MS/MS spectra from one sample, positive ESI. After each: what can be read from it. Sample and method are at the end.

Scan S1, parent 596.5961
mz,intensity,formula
69.0701,35,C5H9+
110.1023,11,
141.1114,12,
145.0994,10,
158.9660,15,
209.2087,28,
210.0898,21,
221.1262,6,
283.2613,100,C18H35O2+
284.2637,5,
311.2965,5,
312.3277,7,C20H42NO+
313.3311,8,
317.2142,10,
340.3550,51,C22H46NO+
383.2399,10,
539.4391,18,
596.5919,33,precursor
Result: Tentative composition C38H78NO3+. RT 1081 s.

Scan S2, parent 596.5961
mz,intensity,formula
81.0705,7,C6H9+
88.0730,25,
97.1003,15,C7H13+
111.1153,23,
283.2626,88,C18H35O2+
283.7080,13,
284.2682,3,
311.2913,24,
311.3247,3,
340.3582,100,C22H46NO+
341.3560,6,
358.3705,8,
361.1585,31,
540.2869,12,
Result: Tentative composition C38H78NO3+. This scan alone may not settle the call. RT 1079 s.

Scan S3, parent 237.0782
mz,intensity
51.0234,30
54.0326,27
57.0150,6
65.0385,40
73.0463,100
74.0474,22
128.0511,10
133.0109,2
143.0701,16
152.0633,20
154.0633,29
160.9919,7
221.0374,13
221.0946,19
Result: Reads as siloxane background ion. This scan alone may not settle the call. RT 1080 s.

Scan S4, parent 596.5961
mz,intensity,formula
57.0696,100,C4H9+
58.0667,17,
71.0852,62,C5H11+
73.0274,52,C3H5O2+
88.0761,19,C4H10NO+
89.0586,29,
91.0534,10,C7H7+
95.0842,23,
102.0927,14,
125.1322,37,C9H17+
133.1014,61,C10H13+
274.1568,8,
282.1512,11,
283.2617,53,C18H35O2+
312.2950,35,
543.2226,6,
Result: Tentative composition C38H78NO3+. RT 1081 s.

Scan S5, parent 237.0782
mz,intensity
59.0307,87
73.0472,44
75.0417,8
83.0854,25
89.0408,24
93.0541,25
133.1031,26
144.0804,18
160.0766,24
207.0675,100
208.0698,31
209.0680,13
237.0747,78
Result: Reads as siloxane background ion. This scan alone may not settle the call. RT 1084 s.

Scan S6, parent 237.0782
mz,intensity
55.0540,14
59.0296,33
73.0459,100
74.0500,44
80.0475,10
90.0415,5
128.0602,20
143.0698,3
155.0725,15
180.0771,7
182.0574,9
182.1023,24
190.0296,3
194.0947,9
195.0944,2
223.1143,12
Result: Reads as siloxane background ion. This scan alone may not settle the call. RT 1078 s.

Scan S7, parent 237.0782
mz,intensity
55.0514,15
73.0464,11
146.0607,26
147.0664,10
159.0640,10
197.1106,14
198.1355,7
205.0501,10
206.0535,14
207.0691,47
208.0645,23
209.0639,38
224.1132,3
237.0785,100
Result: Reads as siloxane background ion. This scan alone may not settle the call. RT 1082 s.

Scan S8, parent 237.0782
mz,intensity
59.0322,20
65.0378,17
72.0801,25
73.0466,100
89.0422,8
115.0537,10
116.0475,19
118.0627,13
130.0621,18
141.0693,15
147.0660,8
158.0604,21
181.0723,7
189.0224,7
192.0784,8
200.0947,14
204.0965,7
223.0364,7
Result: Reads as siloxane background ion. This scan alone may not settle the call. RT 1082 s.

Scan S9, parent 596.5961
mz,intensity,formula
55.0546,100,C4H7+
57.0701,12,C4H9+
58.0641,15,C3H8N+
70.0644,49,C4H8N+
71.0671,27,
79.0550,15,C6H7+
85.0998,42,
87.0432,9,C4H7O2+
173.1317,35,C13H17+
241.2150,40,C15H29O2+
283.2585,67,
284.2628,5,
296.3283,16,
323.1523,15,
340.3548,24,C22H46NO+
360.0456,5,
Result: Tentative composition C38H78NO3+. RT 1079 s.

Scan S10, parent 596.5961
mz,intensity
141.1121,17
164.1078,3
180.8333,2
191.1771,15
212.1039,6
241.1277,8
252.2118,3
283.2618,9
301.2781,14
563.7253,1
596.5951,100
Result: Tentative composition C38H78NO3+. This scan alone may not settle the call. RT 1079 s.

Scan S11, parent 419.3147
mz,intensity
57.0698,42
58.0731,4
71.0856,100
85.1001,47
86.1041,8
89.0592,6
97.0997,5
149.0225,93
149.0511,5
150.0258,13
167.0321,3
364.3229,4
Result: Candidate ion formulas, none certain: C26H43O4+, score 0.85. If right, neutral C26H42O4, [M+H]+. Under C26H43O4+: fragments: 149.0225 C8H5O3+, 85.1001 C6H13+, 71.0856 C5H11+, 57.0698 C4H9+. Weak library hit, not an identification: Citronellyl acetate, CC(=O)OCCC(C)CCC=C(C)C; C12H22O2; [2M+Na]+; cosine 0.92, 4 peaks. RT 1081 s.

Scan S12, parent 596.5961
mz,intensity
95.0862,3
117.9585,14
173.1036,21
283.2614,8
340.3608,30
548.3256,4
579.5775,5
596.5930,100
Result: Tentative composition C38H78NO3+. This scan alone may not settle the call. RT 1081 s.

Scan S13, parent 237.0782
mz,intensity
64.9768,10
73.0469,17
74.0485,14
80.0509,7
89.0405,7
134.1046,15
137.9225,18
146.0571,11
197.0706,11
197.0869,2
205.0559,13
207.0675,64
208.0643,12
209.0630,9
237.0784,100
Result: Reads as siloxane background ion. This scan alone may not settle the call. RT 1078 s.

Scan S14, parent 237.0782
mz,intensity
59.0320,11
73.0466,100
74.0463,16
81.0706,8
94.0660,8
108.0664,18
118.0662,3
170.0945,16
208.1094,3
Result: Reads as siloxane background ion. RT 1080 s.

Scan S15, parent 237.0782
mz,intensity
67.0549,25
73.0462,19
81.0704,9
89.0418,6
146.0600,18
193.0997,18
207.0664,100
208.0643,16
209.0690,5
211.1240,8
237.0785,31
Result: Reads as siloxane background ion. This scan alone may not settle the call. RT 1080 s.

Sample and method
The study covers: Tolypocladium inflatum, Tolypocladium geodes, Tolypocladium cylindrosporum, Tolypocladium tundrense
MS platform: 6545 Q-TOF LC/MS
Preparation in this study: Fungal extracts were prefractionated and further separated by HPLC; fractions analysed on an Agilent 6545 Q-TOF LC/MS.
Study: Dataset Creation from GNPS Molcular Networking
